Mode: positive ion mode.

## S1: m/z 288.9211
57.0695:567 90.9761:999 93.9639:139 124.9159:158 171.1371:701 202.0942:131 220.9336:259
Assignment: No confident formula. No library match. Retention 11.1 min. Energy setting: 35.

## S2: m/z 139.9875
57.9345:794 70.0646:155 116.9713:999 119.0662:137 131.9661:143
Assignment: Likely inorganic or metal-containing ion. Retention 11.1 min. Energy setting: 35.

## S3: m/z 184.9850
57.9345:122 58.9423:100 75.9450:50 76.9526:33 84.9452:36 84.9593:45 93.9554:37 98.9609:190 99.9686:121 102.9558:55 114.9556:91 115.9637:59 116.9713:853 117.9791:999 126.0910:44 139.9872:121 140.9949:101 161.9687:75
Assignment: Likely inorganic or metal-containing ion. Retention 11.1 min. Energy setting: 35.

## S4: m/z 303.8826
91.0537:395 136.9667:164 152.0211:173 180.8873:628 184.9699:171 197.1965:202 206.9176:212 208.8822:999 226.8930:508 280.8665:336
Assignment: Likely inorganic or metal-containing ion. The spectrum may be mixed. Retention 11.0 min. Energy setting: 35.

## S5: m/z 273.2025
62.8989:197 70.0648:415[C4H8N+] 72.0804:826[C4H10N+] 77.0316:150 98.0595:217[C5H8NO+] 115.0861:459[C5H11N2O+] 157.1081:222[C6H13N4O+] 163.8552:195 165.1598:159 185.1030:182[C7H13N4O2+ loss of C4H12N2] 239.1492:648 273.2027:999[precursor]
Assignment: Ion C11H25N6O2+, likely [M+H]+ of C11H24N6O2; structure open. Retention 11.1 min. Energy setting: 35.

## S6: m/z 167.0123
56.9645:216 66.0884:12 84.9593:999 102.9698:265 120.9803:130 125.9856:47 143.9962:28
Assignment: Reads as calcium adduct ion (CaC5H7N2O2+). Retention 11.1 min. Energy setting: 35.

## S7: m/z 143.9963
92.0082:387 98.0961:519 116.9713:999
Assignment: Likely inorganic or metal-containing ion. This scan alone may not settle the call. Retention 11.1 min. Energy setting: 35.

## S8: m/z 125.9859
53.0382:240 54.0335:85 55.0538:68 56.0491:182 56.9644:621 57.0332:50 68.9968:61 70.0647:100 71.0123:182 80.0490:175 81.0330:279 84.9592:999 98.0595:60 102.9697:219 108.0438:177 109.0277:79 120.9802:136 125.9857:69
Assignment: No confident formula. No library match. The spectrum may be mixed. Retention 11.1 min. Energy setting: 35.

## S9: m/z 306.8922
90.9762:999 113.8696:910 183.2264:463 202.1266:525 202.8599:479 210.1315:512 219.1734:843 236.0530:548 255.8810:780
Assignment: Likely inorganic or metal-containing ion. This scan alone may not settle the call. Retention 11.1 min. Energy setting: 35.

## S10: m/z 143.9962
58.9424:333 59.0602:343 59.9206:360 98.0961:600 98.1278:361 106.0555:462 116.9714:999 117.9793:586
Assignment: Likely inorganic or metal-containing ion. This scan alone may not settle the call. Retention 11.0 min. Energy setting: 35.

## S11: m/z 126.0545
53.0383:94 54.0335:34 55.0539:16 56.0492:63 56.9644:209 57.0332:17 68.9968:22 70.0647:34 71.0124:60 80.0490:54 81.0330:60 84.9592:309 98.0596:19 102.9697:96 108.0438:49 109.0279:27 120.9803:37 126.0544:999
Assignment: Ion C6H8NO2+, likely [M+H]+ of C6H7NO2; structure open. Retention 11.1 min. Energy setting: 35.

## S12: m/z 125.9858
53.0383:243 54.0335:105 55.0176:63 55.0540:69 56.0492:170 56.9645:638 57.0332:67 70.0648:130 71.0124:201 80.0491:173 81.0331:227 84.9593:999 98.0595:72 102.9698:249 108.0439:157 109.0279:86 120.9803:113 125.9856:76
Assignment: Reads as calcium adduct ion (CaC3H4NO2+). The spectrum may be mixed. Retention 11.1 min. Energy setting: 35.

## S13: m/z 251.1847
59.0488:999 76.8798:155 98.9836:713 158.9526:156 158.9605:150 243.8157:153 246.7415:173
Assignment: Best ion formula, uncertain: C12H27O5+. This scan alone may not settle the call. Some main peaks are unassigned, so the spectrum may be mixed. Retention 11.1 min. Energy setting: 35.

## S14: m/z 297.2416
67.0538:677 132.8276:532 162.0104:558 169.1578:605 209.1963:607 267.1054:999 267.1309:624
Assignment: Best ion formula, uncertain: C18H33O3+. Retention 11.1 min. Energy setting: 35.

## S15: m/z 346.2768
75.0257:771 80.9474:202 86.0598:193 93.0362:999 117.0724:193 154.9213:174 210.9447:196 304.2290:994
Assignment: Mass differences fit C3H6 to 304.2290. Formula candidates: C19H40NO2S+ (score 0.12, explains 74%). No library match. Retention 11.1 min. Energy setting: 35.

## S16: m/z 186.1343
57.0695:211[C4H9+] 70.0647:999[C4H8N+] 81.0486:138 105.8571:138 112.0865:147[C5H10N3+ loss of C2H6N2O] 125.0367:131 157.0690:151
Assignment: Best ion formula, uncertain: C7H16N5O+. The spectrum may be mixed. Retention 11.1 min. Energy setting: 35.

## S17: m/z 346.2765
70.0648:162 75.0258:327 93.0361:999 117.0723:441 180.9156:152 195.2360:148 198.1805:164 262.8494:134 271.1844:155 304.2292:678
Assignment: Mass differences fit C3H6 to 304.2292. Formula candidates: C19H40NO2S+ (score 0.27, explains 64%). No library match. Retention 11.0 min. Energy setting: 35.

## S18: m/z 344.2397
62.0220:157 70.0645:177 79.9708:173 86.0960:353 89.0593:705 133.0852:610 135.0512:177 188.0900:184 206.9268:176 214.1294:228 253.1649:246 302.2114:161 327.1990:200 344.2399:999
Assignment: No confident formula. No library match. The spectrum may be mixed. Retention 11.1 min. Energy setting: 35.

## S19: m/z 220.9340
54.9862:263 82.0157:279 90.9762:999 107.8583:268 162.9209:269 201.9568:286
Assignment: Likely inorganic or metal-containing ion. Retention 11.0 min. Energy setting: 35.

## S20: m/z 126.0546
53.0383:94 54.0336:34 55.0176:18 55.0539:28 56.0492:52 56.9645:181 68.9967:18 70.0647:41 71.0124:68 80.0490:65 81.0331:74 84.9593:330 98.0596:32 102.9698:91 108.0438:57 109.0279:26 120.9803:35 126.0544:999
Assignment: Ion C6H8NO2+, likely [M+H]+ of C6H7NO2; structure open. Retention 11.0 min. Energy setting: 35.

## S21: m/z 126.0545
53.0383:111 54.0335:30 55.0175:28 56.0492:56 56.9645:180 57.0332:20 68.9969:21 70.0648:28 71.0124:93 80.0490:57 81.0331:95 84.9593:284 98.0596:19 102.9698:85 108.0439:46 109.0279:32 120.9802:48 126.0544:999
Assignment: Ion C6H8NO2+, likely [M+H]+ of C6H7NO2; structure open. Retention 11.1 min. Energy setting: 35.

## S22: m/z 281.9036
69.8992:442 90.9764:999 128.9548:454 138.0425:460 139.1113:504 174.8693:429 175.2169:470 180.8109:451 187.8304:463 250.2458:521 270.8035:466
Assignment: Likely inorganic or metal-containing ion. Retention 11.1 min. Energy setting: 35.

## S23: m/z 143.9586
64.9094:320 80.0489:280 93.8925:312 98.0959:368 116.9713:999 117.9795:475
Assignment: Likely inorganic or metal-containing ion. The spectrum may be mixed. Retention 11.1 min. Energy setting: 35.

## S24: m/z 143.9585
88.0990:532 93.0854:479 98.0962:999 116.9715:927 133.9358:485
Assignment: Likely inorganic or metal-containing ion. This scan alone may not settle the call. The spectrum may be mixed. Retention 11.1 min. Energy setting: 35.

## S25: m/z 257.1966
70.0648:999[C4H8N+] 127.0860:344[C6H11N2O+] 129.9855:199 224.0609:202 257.1964:448[precursor]
Assignment: Ion C12H25N4O2+, likely [M+H]+ of C12H24N4O2; structure open. This scan alone may not settle the call. Retention 11.1 min. Energy setting: 35.
Chance of each structure for C12H24N4O2 [M+H]+: NCCCCCNC(=O)C1CCCN1C(=O)CN (in silico): 0.17; not listed: 0.83

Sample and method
Organism: Homo sapiens
MS platform: Obitrap ID-X Tribrid
Method: HILIC, positive ESI, metabolomics
Decomposition stage: Skeletonised
Clinical group: deceased body donor
Time: 834 days post-mortem
Material: tibial bone
Title: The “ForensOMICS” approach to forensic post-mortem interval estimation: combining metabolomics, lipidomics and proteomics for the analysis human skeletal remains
